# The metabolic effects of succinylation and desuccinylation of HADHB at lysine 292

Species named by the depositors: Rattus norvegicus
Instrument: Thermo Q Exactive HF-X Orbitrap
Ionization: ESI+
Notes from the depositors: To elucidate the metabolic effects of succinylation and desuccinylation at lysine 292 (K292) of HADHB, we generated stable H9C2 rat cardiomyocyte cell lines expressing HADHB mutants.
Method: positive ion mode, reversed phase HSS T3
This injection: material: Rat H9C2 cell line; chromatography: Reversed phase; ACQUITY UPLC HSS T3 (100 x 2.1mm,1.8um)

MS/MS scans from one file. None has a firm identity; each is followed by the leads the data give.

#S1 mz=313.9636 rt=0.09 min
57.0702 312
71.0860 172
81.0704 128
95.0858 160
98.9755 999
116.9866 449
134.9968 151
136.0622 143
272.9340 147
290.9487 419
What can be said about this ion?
Small ions: 95.0858 C7H11+, 81.0704 C6H9+, 71.0860 C5H11+, 57.0702 C4H9+. Formula: undetermined. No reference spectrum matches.

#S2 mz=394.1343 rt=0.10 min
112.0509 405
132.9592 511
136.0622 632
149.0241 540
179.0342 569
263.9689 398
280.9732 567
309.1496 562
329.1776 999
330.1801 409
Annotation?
Small ions: 136.0622 C5H6N5+, 112.0509 C4H6N3O+. Formula: undetermined. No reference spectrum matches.

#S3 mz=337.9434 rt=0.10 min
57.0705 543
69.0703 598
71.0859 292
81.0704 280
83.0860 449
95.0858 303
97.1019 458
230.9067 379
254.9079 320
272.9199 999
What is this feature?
Small ions: 97.1019 C7H13+, 95.0858 C7H11+, 83.0860 C6H11+, 81.0704 C6H9+, 71.0859 C5H11+, 69.0703 C5H9+, 57.0705 C4H9+. Formula: undetermined. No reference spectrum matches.

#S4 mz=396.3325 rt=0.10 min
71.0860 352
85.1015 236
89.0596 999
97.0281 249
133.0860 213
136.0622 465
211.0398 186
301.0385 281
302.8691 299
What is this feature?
C20H46NO6+; most likely C20H42O6 as [M+NH4]+. No structure assigned. A better scan would help confirm this. Confidence 0.75.
Fragment ions: 71.0860: C5H11+; 85.1015: C6H13+; 89.0596: C4H9O2+; 97.0281: C5H5O2+; 133.0860: C6H13O3+
Ranked candidates for C20H42O6 [M+NH4]+: 2-[2-[2-[2-(2-decoxyethoxy)ethoxy]ethoxy]ethoxy]ethanol, CCCCCCCCCCOCCOCCOCCOCCOCCO 35%; CCCCCCC(C)CCOCCOCCOCCOCCOCCO 3%; something else 62%

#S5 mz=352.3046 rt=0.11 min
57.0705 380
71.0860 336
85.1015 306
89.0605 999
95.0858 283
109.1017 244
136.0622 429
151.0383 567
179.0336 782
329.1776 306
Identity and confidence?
Tentative composition C18H42NO5+.

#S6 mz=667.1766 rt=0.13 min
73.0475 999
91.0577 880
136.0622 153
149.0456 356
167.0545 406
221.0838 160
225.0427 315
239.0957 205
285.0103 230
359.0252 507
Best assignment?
Reads as siloxane background ion. Confidence 0.95.

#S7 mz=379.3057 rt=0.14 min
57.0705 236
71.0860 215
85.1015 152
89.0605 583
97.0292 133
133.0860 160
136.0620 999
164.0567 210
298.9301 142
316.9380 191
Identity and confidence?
Tentative composition C20H43O6+.

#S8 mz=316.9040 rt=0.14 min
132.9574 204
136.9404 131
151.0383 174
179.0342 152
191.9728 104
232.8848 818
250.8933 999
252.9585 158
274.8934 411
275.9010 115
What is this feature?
Reads as inorganic or metal-containing ion. Confidence 0.80.
